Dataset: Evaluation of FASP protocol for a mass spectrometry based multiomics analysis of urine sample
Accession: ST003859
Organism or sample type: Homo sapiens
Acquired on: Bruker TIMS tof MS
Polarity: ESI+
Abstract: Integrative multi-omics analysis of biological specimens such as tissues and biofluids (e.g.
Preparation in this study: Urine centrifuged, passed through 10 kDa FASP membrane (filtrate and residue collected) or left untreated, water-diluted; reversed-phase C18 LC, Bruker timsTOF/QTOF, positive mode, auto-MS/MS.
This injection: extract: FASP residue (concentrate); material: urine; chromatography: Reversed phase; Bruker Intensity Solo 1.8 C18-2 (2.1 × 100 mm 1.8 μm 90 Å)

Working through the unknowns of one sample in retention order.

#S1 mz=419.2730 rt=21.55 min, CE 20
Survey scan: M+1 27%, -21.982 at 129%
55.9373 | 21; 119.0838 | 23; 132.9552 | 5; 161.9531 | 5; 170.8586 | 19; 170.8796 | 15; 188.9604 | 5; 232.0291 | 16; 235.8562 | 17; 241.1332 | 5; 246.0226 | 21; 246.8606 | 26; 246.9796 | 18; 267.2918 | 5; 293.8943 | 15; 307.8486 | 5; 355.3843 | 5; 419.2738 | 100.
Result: Tentative composition C23H40NaO5+. Another ion of the same compound would help confirm this. Some main peaks are unassigned, so the spectrum may be mixed.

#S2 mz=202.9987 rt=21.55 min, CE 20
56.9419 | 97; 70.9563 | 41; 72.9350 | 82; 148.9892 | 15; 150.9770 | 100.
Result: Likely inorganic or metal-containing ion. (p = 0.65)

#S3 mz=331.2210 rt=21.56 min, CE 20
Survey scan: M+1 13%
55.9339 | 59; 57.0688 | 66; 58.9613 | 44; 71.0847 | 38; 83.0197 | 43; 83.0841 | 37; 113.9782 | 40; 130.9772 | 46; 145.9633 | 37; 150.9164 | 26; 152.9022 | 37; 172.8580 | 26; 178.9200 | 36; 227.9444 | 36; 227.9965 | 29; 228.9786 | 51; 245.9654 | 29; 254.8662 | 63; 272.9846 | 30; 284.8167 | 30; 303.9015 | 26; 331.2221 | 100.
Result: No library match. No confident formula. Small ions: 71.0847 C5H11+.

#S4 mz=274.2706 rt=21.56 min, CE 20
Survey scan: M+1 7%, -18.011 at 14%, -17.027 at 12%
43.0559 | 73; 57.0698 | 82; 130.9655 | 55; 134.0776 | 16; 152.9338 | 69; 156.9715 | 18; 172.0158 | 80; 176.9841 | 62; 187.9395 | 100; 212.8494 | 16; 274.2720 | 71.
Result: Tentative composition C16H36NO2+. This scan alone may not settle the call. Some main peaks are unassigned, so the spectrum may be mixed.

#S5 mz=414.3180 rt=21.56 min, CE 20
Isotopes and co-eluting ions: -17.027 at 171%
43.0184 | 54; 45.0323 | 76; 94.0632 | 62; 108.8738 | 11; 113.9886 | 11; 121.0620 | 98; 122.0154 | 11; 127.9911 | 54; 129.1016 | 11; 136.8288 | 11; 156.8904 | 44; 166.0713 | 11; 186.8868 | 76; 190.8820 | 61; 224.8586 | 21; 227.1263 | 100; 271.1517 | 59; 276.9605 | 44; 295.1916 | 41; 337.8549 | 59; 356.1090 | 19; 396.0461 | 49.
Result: Tentative composition C23H44NO5+. This scan alone may not settle the call. Some main peaks are unassigned, so the spectrum may be mixed.

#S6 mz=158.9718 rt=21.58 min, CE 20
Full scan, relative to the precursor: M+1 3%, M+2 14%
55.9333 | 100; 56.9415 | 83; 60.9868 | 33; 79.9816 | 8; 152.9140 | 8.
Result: Likely inorganic or metal-containing ion. (p = 0.80)

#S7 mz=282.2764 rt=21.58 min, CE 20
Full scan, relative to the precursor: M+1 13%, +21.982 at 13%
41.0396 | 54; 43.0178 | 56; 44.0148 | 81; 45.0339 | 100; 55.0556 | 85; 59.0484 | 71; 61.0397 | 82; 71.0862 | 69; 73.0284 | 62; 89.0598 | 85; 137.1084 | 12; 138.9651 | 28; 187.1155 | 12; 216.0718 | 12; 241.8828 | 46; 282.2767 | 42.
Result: Tentative composition C18H36NO+.

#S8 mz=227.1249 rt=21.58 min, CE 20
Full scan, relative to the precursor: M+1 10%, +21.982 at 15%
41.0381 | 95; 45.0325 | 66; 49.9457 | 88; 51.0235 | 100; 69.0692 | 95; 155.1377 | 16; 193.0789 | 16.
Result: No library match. No confident formula. Small ions: 69.0692 C5H9+, 41.0381 C3H5+.

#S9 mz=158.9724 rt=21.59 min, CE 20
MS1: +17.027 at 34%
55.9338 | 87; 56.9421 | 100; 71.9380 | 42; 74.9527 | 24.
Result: Likely inorganic or metal-containing ion. (p = 0.65)

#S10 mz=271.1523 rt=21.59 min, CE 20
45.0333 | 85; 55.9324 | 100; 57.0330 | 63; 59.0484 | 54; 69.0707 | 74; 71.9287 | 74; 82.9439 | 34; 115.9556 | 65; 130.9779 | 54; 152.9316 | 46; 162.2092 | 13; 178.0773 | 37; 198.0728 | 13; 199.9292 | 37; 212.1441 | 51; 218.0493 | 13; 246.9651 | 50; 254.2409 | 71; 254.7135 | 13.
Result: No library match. No confident formula. Small ions: 59.0484 C3H7O+, 57.0330 C3H5O+, 45.0333 C2H5O+. The spectrum may be mixed.

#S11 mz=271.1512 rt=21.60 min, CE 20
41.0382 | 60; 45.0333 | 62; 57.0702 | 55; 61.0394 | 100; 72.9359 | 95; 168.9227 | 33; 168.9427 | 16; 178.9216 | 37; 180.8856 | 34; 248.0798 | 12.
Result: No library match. No confident formula. Small ions: 45.0333 C2H5O+, 41.0382 C3H5+.

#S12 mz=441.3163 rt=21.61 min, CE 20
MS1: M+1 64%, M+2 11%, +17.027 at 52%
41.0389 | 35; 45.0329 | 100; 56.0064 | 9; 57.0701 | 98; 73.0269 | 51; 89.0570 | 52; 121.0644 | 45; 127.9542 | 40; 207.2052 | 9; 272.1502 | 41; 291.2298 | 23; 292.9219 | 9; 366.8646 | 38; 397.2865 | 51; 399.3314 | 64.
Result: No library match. No confident formula. Small ions: 121.0644 C8H9O+, 45.0329 C2H5O+.

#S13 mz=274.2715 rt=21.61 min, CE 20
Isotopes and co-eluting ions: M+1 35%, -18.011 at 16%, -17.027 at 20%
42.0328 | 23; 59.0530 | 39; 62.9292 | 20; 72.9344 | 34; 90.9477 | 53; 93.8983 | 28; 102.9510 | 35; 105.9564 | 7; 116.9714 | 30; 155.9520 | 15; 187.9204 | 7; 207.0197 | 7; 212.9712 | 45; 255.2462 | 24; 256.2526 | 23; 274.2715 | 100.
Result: Tentative composition C16H36NO2+. This scan alone may not settle the call. Some main peaks are unassigned, so the spectrum may be mixed.

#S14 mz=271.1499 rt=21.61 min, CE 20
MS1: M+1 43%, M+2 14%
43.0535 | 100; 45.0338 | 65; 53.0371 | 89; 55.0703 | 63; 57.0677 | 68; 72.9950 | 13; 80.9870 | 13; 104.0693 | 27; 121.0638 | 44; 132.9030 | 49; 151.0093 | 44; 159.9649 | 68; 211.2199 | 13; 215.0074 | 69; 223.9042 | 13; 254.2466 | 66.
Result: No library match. No confident formula. Small ions: 104.0693 C4H10NO2+, 43.0535 C3H7+.

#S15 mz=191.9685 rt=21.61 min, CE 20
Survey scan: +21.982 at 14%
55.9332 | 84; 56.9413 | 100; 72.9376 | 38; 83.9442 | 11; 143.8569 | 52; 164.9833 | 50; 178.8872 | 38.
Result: Reads as iron adduct ion (FeC2H6N3O4+). (p = 0.55)

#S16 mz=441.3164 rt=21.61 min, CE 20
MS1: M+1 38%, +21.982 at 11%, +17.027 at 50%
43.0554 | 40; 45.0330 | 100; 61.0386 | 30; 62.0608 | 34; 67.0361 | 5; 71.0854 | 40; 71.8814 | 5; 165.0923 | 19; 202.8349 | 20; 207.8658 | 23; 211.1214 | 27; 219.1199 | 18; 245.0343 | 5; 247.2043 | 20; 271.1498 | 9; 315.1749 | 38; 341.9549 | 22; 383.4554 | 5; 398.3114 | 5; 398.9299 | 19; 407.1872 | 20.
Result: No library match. No confident formula. Small ions: 71.0854 C5H11+, 45.0330 C2H5O+.

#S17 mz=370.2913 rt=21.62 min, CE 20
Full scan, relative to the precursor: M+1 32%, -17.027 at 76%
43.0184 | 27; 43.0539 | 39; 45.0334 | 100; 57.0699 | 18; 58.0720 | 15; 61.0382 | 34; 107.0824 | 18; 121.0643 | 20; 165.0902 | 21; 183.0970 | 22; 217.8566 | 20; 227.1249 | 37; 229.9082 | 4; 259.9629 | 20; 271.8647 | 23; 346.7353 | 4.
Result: Tentative composition C21H40NO4+. (p = 0.79).
Assigned peaks: 165.0902: C10H13O2+; 121.0643: C8H9O+; 57.0699: C4H9+; 45.0334: C2H5O+; 43.0539: C3H7+; 43.0184: C2H3O+

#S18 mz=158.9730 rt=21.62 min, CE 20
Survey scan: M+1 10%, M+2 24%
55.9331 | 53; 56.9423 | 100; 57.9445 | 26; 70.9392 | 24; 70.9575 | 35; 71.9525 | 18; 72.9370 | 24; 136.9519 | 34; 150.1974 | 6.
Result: Likely inorganic or metal-containing ion. (p = 0.80)

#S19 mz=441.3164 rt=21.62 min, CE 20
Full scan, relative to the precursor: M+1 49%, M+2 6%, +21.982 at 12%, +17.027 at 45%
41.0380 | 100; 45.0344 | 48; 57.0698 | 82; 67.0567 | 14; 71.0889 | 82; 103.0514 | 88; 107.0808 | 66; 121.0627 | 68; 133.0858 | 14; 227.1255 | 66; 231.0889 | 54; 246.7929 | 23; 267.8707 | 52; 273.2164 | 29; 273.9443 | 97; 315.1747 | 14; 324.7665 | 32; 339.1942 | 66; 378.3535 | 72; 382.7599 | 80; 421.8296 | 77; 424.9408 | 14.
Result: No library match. No confident formula. Small ions: 107.0808 C3H11N2O2+, 57.0698 C4H9+, 41.0380 C3H5+.

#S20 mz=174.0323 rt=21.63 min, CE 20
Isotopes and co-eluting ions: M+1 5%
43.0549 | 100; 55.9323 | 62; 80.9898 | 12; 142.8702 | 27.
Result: Likely inorganic or metal-containing ion. This scan alone may not settle the call. (p = 0.78)

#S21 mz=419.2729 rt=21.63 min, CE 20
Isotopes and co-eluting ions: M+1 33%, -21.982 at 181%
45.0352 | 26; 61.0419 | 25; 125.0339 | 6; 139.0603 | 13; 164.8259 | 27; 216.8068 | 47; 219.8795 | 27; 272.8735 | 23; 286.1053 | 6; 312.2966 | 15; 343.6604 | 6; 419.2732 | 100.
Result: Tentative composition C23H40NaO5+. Another ion of the same compound would help confirm this. Some main peaks are unassigned, so the spectrum may be mixed.

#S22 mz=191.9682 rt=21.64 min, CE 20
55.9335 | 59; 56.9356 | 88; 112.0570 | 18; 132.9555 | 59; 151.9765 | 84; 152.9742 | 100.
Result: Likely inorganic or metal-containing ion. (p = 0.65)
